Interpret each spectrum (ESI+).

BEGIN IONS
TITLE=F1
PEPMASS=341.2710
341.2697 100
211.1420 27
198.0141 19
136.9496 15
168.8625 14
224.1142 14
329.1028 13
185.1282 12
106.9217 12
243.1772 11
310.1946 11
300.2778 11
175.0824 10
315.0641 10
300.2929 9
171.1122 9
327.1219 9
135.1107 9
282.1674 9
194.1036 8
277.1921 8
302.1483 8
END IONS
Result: No annotation. RT 780 s. CE 15.

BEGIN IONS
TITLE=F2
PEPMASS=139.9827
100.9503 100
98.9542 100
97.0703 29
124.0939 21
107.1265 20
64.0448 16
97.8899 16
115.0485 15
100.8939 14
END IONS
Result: Reads as inorganic or metal-containing ion. This scan alone may not settle the call. RT 780 s. CE 15.

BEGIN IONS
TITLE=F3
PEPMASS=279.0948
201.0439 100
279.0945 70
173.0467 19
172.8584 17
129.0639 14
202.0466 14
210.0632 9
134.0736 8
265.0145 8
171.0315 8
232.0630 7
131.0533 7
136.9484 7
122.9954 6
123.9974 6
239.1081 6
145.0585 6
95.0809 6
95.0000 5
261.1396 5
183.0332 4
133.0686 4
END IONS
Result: [M+H]+ of C18H15OP; best candidate, uncertain: Triphenylphosphine oxide, O=P(c1ccccc1)(c1ccccc1)c1ccccc1. Likely class: Benzene and substituted derivatives. RT 775 s. CE 15.
Ranked candidates for C18H15OP [M+H]+: Triphenylphosphine oxide, O=P(c1ccccc1)(c1ccccc1)c1ccccc1, p=0.62; none of these, p=0.38

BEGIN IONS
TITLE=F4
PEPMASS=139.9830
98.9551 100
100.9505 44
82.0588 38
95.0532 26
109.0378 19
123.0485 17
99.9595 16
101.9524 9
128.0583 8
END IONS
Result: Reads as inorganic or metal-containing ion. This scan alone may not settle the call. RT 778 s. CE 15.

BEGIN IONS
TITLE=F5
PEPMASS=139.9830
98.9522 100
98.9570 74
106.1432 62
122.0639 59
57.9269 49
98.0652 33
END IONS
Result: Reads as inorganic or metal-containing ion. This scan alone may not settle the call. RT 774 s. CE 15.

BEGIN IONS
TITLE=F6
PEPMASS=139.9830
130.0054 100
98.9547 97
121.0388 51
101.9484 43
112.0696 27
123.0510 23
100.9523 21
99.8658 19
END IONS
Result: Reads as inorganic or metal-containing ion. This scan alone may not settle the call. RT 779 s. CE 15.

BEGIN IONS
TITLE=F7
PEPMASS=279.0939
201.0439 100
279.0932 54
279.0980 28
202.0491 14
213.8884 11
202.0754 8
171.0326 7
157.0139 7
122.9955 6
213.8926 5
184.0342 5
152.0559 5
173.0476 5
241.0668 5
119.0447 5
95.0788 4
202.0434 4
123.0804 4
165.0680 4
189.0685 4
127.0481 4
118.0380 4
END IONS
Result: [M+H]+ of C18H15OP; best candidate, uncertain: Triphenylphosphine oxide, O=P(c1ccccc1)(c1ccccc1)c1ccccc1. Likely class: Benzene and substituted derivatives. RT 771 s. CE 15.
Ranked candidates for C18H15OP [M+H]+: Triphenylphosphine oxide, O=P(c1ccccc1)(c1ccccc1)c1ccccc1, p=0.62; none of these, p=0.38

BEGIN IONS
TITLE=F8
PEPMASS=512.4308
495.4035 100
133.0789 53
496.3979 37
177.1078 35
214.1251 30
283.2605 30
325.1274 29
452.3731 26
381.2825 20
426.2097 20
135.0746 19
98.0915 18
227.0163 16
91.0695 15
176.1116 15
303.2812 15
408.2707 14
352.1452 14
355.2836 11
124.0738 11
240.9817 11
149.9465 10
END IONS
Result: Mass differences fit NH3 to 495.4035. RT 784 s. CE 15.

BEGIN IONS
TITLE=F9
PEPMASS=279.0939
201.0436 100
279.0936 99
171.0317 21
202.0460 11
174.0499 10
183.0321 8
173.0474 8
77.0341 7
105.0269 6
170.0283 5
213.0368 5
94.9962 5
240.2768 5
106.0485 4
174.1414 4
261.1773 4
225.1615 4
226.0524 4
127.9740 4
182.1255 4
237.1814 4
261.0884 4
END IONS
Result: [M+H]+ of C18H15OP; best candidate, uncertain: Triphenylphosphine oxide, O=P(c1ccccc1)(c1ccccc1)c1ccccc1. Likely class: Benzene and substituted derivatives. This scan alone may not settle the call. RT 770 s. CE 15.
Ranked candidates for C18H15OP [M+H]+: Triphenylphosphine oxide, O=P(c1ccccc1)(c1ccccc1)c1ccccc1, p=0.58; none of these, p=0.42

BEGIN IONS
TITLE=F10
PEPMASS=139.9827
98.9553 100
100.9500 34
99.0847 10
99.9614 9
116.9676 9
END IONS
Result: Reads as inorganic or metal-containing ion. This scan alone may not settle the call. RT 781 s. CE 15.

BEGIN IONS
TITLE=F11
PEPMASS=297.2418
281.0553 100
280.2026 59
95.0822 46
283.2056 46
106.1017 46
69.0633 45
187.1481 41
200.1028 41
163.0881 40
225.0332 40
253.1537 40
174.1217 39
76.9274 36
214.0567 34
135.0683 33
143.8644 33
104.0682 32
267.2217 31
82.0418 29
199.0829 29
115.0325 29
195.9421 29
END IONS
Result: Unassigned. RT 772 s. CE 15.

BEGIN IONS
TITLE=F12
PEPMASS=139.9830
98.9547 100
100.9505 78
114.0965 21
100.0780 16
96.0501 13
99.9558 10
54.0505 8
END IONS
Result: Reads as inorganic or metal-containing ion. This scan alone may not settle the call. RT 772 s. CE 15.

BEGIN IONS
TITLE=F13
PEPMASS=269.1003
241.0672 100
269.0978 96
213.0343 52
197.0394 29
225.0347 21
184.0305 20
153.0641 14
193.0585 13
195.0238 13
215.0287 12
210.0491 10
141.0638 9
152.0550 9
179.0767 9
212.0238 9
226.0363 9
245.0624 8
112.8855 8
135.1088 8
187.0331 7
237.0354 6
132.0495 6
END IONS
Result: Assigned ions: 241.0672 C15H13OS+, 225.0347 C14H9OS+, 213.0343 C13H9OS+, 197.0394 C13H9S+. [M+H]+ of C17H16OS; best candidate, uncertain: 2,4-Diethyl-thioxanthen-9-one, CCc1cc(CC)c2sc3ccccc3c(=O)c2c1. Likely class: Benzothiophenes. RT 784 s. CE 15.
Ranked candidates for C17H16OS [M+H]+: 2,4-Diethyl-thioxanthen-9-one, CCc1cc(CC)c2sc3ccccc3c(=O)c2c1, p=0.63; none of these, p=0.37

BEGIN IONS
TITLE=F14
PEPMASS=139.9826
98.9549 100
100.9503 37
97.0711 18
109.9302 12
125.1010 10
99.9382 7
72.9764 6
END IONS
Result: Reads as inorganic or metal-containing ion. This scan alone may not settle the call. RT 783 s. CE 15.

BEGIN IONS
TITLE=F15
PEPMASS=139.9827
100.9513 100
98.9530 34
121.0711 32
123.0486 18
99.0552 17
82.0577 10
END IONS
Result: Reads as inorganic or metal-containing ion. This scan alone may not settle the call. RT 771 s. CE 15.

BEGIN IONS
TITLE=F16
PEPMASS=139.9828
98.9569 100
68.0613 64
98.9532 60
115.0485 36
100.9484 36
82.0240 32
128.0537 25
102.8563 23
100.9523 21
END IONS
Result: Reads as inorganic or metal-containing ion. This scan alone may not settle the call. RT 776 s. CE 15.

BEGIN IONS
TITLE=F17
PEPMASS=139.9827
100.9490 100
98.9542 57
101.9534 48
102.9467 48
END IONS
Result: Reads as inorganic or metal-containing ion. RT 770 s. CE 15.

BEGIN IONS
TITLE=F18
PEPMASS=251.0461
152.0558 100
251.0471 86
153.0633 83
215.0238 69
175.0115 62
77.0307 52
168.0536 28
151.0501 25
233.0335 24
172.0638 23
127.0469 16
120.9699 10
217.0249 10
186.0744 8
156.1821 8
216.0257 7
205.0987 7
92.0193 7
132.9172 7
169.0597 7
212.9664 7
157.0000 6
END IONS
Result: Mass differences fit H2O to 233.0335, 2 H2O to 215.0238. RT 778 s. CE 15.

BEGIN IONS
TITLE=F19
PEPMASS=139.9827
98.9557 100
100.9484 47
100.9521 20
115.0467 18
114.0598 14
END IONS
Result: Reads as inorganic or metal-containing ion. This scan alone may not settle the call. RT 782 s. CE 15.

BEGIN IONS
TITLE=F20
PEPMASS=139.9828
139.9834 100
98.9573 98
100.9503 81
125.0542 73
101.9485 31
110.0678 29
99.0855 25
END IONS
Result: Reads as inorganic or metal-containing ion. RT 776 s. CE 15.

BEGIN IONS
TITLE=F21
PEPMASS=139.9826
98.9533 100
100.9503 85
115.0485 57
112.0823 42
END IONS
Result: Reads as inorganic or metal-containing ion. This scan alone may not settle the call. RT 784 s. CE 15.

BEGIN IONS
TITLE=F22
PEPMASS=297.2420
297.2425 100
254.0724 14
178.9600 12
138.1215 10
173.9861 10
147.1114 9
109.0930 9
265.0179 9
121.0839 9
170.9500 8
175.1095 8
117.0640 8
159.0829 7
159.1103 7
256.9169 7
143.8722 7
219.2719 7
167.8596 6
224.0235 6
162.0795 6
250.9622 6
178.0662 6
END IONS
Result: No annotation. RT 776 s. CE 15.

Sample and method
Mass spectrometer: Waters SYNAPT G2-S
